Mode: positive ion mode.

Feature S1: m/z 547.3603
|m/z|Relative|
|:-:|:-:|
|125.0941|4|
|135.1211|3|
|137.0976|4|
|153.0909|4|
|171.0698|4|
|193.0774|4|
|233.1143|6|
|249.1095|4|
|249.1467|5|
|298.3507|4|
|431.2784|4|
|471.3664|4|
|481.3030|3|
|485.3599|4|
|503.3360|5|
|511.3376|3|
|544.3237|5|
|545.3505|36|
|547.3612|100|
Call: Ion formula probably C30H52NaO7+. Elutes at 8.7 min.

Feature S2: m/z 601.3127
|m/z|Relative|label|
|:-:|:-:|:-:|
|125.0947|2||
|153.0919|2||
|179.0681|10|C8H12NaO3+|
|197.0804|2|C10H13O4+|
|200.9534|3||
|213.0308|2||
|241.0247|2||
|259.0344|15|C8H13NaO6P+|
|277.0416|2||
|305.1751|2|C18H25O4+|
|315.0965|40|C12H21NaO6P+|
|316.1026|5||
|317.1699|2||
|369.0974|2||
|427.3565|5||
|443.1828|4||
|471.1748|11|C20H33NaO9P+|
|499.2413|14|C23H41NaO8P+|
|500.2480|5||
|501.2598|5||
|527.2380|16|C24H41NaO9P+ (C4H10O lost)|
|528.2416|6||
|545.2479|14|C24H43NaO10P+ (C4H8 lost)|
|546.2516|5||
|598.4116|2||
|599.3646|3||
|599.4018|4||
|601.3116|100|C28H51NaO10P+ precursor|
Call: C28H51NaO10P+; most likely C28H51O10P as [M+Na]+. No structure assigned. Confidence 0.82. Elutes at 8.8 min.

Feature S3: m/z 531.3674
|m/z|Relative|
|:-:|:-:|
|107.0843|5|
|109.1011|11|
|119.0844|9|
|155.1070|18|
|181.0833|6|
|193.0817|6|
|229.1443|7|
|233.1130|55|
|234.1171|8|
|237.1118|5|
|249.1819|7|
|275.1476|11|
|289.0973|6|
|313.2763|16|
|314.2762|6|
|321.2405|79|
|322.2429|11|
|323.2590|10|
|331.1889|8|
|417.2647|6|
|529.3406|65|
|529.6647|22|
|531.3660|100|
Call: Ion formula probably C30H52NaO6+. This scan alone may not settle the call. Elutes at 8.8 min.

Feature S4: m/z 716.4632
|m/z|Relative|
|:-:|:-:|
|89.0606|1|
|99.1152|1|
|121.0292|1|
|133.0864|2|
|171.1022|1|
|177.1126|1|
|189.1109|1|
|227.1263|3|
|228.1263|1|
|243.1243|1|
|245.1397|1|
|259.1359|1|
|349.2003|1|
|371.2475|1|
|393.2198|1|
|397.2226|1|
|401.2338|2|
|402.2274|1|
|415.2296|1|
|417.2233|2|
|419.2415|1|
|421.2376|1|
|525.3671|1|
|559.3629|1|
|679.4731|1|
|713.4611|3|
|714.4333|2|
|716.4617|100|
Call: Ion formula probably C34H70NO12S+. This scan alone may not settle the call. Elutes at 8.8 min.

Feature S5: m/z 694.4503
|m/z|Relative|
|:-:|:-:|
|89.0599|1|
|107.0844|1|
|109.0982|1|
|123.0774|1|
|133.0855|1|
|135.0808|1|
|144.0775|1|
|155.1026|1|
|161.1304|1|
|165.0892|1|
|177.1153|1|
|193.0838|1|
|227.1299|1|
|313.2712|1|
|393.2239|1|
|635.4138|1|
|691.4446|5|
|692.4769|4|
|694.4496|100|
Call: Fragments with one fitting formula: 135.0808 C9H11O+, 89.0599 C4H9O2+. Elutes at 8.8 min.

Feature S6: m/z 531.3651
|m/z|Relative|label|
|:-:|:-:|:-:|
|95.0854|7|C7H11+|
|109.1013|4|C8H13+|
|123.0845|4||
|125.0958|6|C8H13O+|
|133.1021|5||
|137.0967|4|C9H13O+|
|155.1057|16|C9H15O2+|
|157.1023|4||
|173.1178|7|C9H17O3+|
|179.1077|4||
|195.0959|5||
|233.1150|46|C12H18NaO3+|
|234.1194|10||
|235.1287|10||
|313.2754|11||
|321.2399|47|C18H34NaO3+|
|322.2411|9||
|323.2525|8||
|331.1865|7|C18H28NaO4+|
|347.2622|5||
|349.1924|5||
|375.2529|5|C23H35O4+|
|387.2158|4||
|513.3846|5||
|528.3347|5||
|529.3054|9||
|529.3510|24||
|531.3645|100|C30H52NaO6+ precursor|
Call: C30H52NaO6+; most likely C30H52O6 as [M+Na]+. No structure assigned. Confidence 0.89. Elutes at 8.8 min.

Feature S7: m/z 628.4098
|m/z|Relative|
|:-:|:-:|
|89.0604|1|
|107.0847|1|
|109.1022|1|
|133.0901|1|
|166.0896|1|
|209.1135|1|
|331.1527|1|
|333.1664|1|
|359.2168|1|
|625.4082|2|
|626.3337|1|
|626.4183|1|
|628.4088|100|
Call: Ion formula probably C30H62NO10S+. This scan alone may not settle the call. Elutes at 8.9 min.

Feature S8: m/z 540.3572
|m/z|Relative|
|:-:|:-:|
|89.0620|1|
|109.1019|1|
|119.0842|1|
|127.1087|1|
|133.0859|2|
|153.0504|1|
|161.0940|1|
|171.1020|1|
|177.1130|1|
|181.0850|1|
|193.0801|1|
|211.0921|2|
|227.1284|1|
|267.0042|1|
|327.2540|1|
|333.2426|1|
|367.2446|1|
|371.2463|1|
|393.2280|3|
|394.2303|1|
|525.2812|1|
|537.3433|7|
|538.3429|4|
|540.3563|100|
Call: Fragments with one fitting formula: 171.1020 C9H15O3+, 133.0859 C6H13O3+. Elutes at 9.0 min.

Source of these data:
Organism: Homo sapiens
Instrument: maXis
Preparation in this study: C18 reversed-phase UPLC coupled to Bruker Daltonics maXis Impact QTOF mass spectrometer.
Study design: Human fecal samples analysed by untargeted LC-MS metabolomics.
Material: feces
Method: C18 reversed-phase UPLC, Bruker maXis Impact QTOF
Data set: ONR - Human- QTOF
MassIVE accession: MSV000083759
